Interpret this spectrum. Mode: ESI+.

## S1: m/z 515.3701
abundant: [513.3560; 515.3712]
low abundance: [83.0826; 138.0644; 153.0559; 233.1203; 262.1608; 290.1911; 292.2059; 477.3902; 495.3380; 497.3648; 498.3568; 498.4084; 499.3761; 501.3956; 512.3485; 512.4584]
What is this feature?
Best ion formula, uncertain: C30H52NaO5+. This scan alone may not settle the call. Retention time: 10.7 min.

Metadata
Source: Mus musculus
Mass spectrometer: maXis
Preparation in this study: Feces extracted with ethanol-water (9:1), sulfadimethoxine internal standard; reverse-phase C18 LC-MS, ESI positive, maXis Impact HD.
Genotype: Cd8a knockout
Method: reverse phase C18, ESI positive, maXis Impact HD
Antibiotics: none
Time: 11 months
Material: feces
Extract: ethanol-water (9:1)
Health: NASH, HCC, CD8KO
Treatment: high-fat diet
Strain: C57Bl/6
Study: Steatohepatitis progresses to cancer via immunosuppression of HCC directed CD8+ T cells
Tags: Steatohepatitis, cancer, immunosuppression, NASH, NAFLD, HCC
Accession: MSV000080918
